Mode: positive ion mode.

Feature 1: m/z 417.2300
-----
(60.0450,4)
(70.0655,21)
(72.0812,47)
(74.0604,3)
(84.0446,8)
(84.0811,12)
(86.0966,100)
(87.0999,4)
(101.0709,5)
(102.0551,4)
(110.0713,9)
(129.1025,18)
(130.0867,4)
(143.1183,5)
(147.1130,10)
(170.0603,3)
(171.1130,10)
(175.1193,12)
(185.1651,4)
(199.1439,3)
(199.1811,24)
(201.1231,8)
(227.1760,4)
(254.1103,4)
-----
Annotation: By mass alone: 171.1130 C8H15N2O2+, 147.1130 C6H15N2O2+, 110.0713 C5H8N3+, 86.0966 C5H12N+, 84.0811 C5H10N+, 84.0446 C4H6NO+, 72.0812 C4H10N+, 70.0655 C4H8N+. RT 0.9 min.

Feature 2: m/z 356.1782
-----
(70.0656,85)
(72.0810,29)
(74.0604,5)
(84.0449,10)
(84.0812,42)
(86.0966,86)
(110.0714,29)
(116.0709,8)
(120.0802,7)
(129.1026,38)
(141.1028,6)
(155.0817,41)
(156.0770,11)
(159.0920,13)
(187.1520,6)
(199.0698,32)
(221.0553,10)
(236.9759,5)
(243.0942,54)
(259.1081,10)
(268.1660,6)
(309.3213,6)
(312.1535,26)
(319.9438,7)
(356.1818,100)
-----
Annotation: Ion C14H27N3NaO6+, likely [M+Na]+ of C14H27N3O6; structure open. RT 0.9 min.
Annotated peaks: 356.1818: C14H27N3NaO6+ (precursor) | 312.1535: C12H23N3NaO5+ loss of C2H4O | 268.1660: C13H22N3O3+ loss of CH5NaO3 | 243.0942: C8H16N2NaO5+ | 199.0698: C6H12N2NaO4+ | 159.0920: C10H11N2+ | 156.0770: C6H10N3O2+ | 155.0817: C7H11N2O2+ | 141.1028: C7H13N2O+ | 120.0802: C8H10N+ | 116.0709: C5H10NO2+ | 110.0714: C5H8N3+ | 86.0966: C5H12N+ | 84.0812: C5H10N+ | 84.0449: C4H6NO+ | 74.0604: C3H8NO+ | 72.0810: C4H10N+ | 70.0656: C4H8N+

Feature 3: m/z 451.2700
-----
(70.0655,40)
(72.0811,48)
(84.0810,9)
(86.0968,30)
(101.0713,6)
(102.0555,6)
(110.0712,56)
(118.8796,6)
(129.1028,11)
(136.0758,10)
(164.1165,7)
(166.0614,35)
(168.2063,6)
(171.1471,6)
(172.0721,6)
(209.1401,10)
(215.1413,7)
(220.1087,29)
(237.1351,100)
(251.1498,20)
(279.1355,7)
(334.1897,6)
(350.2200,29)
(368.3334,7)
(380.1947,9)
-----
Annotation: By mass alone: 136.0758 C8H10NO+, 110.0712 C5H8N3+, 102.0555 C4H8NO2+, 101.0713 C4H9N2O+, 86.0968 C5H12N+, 84.0810 C5H10N+, 72.0811 C4H10N+, 70.0655 C4H8N+. RT 0.8 min.

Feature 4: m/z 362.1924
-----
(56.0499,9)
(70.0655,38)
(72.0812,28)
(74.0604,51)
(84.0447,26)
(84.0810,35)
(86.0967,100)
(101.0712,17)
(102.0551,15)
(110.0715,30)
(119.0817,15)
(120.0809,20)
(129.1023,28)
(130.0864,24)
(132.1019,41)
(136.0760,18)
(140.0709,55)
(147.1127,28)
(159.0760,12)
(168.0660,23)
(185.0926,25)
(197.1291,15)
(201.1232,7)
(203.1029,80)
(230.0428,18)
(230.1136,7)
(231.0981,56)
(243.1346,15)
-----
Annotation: [M+H]+ of C15H27N3O7; a weak lead is Thr-Glu-Ile, CCC(C)C(NC(=O)C(CCC(=O)O)NC(=O)C(N)C(C)O)C(=O)O or something close to it. Class: Polypeptides. RT 0.9 min.
Ranked candidates for C15H27N3O7 [M+H]+: Thr-Glu-Leu, CC(C)CC(NC(=O)C(CCC(=O)O)NC(=O)C(N)C(C)O)C(=O)O, p=25% | Thr-Glu-Ile, CCC(C)C(NC(=O)C(CCC(=O)O)NC(=O)C(N)C(C)O)C(=O)O, p=9% | something else, p=66%
Annotated peaks: 243.1346: C11H19N2O4+ | 231.0981: C9H15N2O5+ | 230.1136: C9H16N3O4+ | 230.0428: C9H10O7+• | 203.1029: C8H15N2O4+ | 201.1232: C9H17N2O3+ | 197.1291: C10H17N2O2+ | 185.0926: C8H13N2O3+ | 168.0660: C8H10NO3+ | 159.0760: C6H11N2O3+ | 147.1127: C6H15N2O2+ | 140.0709: C7H10NO2+ | 136.0760: C8H10NO+ | 132.1019: C6H14NO2+ | 130.0864: C6H12NO2+ | 120.0809: C8H10N+ | 119.0817: C4H11N2O2+ | 110.0715: C5H8N3+ | 102.0551: C4H8NO2+ | 101.0712: C4H9N2O+ | 86.0967: C5H12N+ | 84.0810: C5H10N+ | 84.0447: C4H6NO+ | 74.0604: C3H8NO+ | 72.0812: C4H10N+ | 70.0655: C4H8N+ | 56.0499: C3H6N+

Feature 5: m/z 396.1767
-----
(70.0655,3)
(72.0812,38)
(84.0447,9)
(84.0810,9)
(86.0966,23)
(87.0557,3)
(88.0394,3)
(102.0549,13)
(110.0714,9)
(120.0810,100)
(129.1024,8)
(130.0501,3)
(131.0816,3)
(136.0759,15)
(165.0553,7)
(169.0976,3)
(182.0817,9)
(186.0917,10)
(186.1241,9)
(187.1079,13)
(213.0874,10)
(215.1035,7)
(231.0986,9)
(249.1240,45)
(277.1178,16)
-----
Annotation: [M+H]+ of C18H25N3O7; a weak lead is Phe-Glu-Thr, CC(O)C(NC(=O)C(CCC(=O)O)NC(=O)C(N)Cc1ccccc1)C(=O)O or something close to it. RT 0.9 min.
Ranked candidates for C18H25N3O7 [M+H]+: Phe-Glu-Thr, CC(O)C(NC(=O)C(CCC(=O)O)NC(=O)C(N)Cc1ccccc1)C(=O)O, p=40% | Glu-Phe-Thr, CC(O)C(NC(=O)C(Cc1ccccc1)NC(=O)C(N)CCC(=O)O)C(=O)O, p=20% | something else, p=40%
Annotated peaks: 277.1178: C14H17N2O4+ | 249.1240: C13H17N2O3+ | 231.0986: C9H15N2O5+ | 215.1035: C9H15N2O4+ | 213.0874: C9H13N2O4+ | 187.1079: C8H15N2O3+ | 186.1241: C8H16N3O2+ | 186.0917: C12H12NO+ | 182.0817: C9H12NO3+ | 165.0553: C9H9O3+ | 136.0759: C8H10NO+ | 120.0810: C8H10N+ | 110.0714: C5H8N3+ | 102.0549: C4H8NO2+ | 86.0966: C5H12N+ | 84.0810: C5H10N+ | 84.0447: C4H6NO+ | 72.0812: C4H10N+

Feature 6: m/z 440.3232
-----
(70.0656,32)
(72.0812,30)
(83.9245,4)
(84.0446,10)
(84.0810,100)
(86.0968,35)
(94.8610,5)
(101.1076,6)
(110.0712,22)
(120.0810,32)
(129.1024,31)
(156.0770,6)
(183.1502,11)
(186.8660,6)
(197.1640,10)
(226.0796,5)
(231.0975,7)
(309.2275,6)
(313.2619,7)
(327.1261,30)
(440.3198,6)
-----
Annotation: Ion formula probably C22H42N5O4+. This ion alone may not settle the call. RT 0.9 min.
Annotated peaks: 440.3198: C22H42N5O4+ (precursor) | 309.2275: C16H29N4O2+ | 183.1502: C10H19N2O+ | 156.0770: C6H10N3O2+ | 120.0810: C8H10N+ | 110.0712: C5H8N3+ | 101.1076: C5H13N2+ | 86.0968: C5H12N+ | 84.0810: C5H10N+ | 84.0446: C4H6NO+ | 72.0812: C4H10N+ | 70.0656: C4H8N+

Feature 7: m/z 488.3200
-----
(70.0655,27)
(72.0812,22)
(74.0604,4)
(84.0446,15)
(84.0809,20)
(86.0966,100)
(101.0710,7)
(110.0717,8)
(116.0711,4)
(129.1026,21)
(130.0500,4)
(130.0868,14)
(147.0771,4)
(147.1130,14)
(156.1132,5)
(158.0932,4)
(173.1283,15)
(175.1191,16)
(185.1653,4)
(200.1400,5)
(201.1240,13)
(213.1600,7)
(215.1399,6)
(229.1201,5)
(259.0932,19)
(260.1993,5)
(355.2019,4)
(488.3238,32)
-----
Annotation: By mass alone: 156.1132 C7H14N3O+, 147.1130 C6H15N2O2+, 130.0868 C6H12NO2+, 101.0710 C4H9N2O+, 86.0966 C5H12N+, 84.0809 C5H10N+, 84.0446 C4H6NO+, 72.0812 C4H10N+, 70.0655 C4H8N+. RT 0.8 min.

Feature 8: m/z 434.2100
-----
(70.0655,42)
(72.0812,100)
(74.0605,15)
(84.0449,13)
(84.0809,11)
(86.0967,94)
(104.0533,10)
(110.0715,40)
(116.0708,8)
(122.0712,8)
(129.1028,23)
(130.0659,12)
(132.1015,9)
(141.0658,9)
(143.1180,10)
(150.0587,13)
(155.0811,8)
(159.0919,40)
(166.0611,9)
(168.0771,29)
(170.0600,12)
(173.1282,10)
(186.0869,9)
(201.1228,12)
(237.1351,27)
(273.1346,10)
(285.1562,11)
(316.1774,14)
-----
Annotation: By mass alone: 159.0919 C10H11N2+, 143.1180 C7H15N2O+, 141.0658 C6H9N2O2+, 130.0659 C9H8N+, 122.0712 C6H8N3+, 116.0708 C5H10NO2+, 110.0715 C5H8N3+, 86.0967 C5H12N+, 84.0809 C5H10N+, 84.0449 C4H6NO+, 74.0605 C3H8NO+, 72.0812 C4H10N+, 70.0655 C4H8N+. Formula candidates: C22H32N3O4S+ (score 0.18, explains 97%). RT 0.9 min.

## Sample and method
Species: Mus musculus
Instrument: Q Exactive
Sample metadata: extract: methanol-water (1:1); material: caecum; method: reverse phase C18, positive ESI, Q Exactive
Data set: ABX 3D Mouse Plates 1-16
